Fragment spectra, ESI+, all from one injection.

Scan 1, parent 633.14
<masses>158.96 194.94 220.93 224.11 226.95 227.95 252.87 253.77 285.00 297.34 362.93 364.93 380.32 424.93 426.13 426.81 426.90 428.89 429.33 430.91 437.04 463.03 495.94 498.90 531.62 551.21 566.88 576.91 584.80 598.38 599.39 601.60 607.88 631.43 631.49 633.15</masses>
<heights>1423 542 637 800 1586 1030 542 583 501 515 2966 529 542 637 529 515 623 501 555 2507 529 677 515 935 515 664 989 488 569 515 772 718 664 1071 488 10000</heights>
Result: Best ion formula, uncertain: C27H30NaO16+. This scan alone may not settle the call. It comes off at 590 s.

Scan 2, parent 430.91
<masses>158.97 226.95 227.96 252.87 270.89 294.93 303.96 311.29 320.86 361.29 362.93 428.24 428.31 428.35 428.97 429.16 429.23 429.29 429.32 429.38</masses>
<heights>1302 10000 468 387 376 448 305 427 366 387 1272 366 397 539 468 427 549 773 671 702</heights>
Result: Reads as inorganic or metal-containing ion. (p = 0.80). It comes off at 682 s.

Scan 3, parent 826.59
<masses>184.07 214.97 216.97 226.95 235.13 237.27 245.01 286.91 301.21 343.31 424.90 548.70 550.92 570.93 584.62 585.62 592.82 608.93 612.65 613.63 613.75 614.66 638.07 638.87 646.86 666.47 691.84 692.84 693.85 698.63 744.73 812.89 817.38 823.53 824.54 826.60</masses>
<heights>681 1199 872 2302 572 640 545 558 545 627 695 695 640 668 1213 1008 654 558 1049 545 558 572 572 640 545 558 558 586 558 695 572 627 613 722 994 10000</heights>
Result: Best ion formula, uncertain: C46H85NO9P+. This scan alone may not settle the call. It comes off at 574 s.

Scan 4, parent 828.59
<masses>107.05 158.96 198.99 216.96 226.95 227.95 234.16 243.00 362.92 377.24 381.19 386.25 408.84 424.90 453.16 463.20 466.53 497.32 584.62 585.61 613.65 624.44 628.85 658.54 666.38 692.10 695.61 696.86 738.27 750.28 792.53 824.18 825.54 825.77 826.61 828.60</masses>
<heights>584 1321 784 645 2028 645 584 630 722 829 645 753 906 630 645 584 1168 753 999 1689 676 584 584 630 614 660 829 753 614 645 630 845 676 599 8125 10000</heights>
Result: Best ion formula, uncertain: C46H85NO9P+. The selected precursor is its M+2 isotope peak. It comes off at 564 s.

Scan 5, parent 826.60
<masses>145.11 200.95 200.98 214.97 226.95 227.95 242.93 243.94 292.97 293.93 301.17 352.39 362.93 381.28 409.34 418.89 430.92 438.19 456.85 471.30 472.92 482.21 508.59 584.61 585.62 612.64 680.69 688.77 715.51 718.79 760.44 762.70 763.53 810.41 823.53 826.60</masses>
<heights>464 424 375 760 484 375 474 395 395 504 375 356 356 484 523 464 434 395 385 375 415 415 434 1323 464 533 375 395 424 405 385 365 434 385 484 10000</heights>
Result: Best ion formula, uncertain: C46H85NO9P+. This scan alone may not settle the call. It comes off at 572 s.

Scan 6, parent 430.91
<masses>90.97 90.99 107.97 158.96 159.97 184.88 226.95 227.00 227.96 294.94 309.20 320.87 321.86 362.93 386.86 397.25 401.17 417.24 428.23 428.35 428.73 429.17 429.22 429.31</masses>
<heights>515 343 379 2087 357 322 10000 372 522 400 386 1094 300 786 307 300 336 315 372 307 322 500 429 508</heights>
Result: Reads as inorganic or metal-containing ion. (p = 0.80). It comes off at 684 s.

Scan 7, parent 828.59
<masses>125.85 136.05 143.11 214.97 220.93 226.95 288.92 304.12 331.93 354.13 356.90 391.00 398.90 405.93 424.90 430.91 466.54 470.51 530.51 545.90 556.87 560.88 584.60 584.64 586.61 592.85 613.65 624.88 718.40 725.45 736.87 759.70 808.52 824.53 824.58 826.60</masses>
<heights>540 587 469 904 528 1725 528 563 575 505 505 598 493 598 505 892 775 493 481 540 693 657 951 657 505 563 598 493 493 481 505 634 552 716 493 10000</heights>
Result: Best ion formula, uncertain: C46H85NO9P+. The selected precursor is its M+2 isotope peak. (p = 0.55). It comes off at 565 s.

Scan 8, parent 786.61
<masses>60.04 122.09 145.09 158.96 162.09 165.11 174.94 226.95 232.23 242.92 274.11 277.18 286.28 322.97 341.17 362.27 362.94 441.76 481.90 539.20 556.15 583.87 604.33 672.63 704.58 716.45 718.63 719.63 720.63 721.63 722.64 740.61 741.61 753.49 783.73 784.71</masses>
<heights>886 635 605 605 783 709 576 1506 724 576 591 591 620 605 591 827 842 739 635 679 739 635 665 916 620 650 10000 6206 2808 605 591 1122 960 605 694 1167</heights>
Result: Best ion formula, uncertain: C44H85NO8P+. This scan alone may not settle the call. It comes off at 637 s.

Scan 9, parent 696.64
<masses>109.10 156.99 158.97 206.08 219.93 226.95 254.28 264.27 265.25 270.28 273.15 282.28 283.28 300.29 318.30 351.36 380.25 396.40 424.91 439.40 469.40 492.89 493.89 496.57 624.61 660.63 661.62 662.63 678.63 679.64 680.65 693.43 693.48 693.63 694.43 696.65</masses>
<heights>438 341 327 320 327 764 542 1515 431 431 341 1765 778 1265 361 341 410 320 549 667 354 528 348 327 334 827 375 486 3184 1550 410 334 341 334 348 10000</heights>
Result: Best ion formula, uncertain: C43H86NO5+. (p = 0.58). It comes off at 637 s.

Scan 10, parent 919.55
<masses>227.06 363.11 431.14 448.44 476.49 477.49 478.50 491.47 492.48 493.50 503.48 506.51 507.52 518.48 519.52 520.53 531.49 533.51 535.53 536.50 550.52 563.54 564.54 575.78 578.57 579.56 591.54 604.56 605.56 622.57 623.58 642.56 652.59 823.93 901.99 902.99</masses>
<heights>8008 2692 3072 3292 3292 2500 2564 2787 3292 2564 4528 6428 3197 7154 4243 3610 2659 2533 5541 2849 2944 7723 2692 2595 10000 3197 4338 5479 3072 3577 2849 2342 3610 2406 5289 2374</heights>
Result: Best ion formula, uncertain: C47H85O13P2+. This scan alone may not settle the call. (p = 0.72). It comes off at 694 s.

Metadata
Species: Cyanobacteria
Acquired on: maXis
Study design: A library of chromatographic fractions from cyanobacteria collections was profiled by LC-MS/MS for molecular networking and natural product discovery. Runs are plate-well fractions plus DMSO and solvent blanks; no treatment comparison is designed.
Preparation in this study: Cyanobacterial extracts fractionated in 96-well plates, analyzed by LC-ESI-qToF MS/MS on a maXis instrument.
Method: LC-ESI-qToF MS/MS, maXis
Project: Cyanobacteria
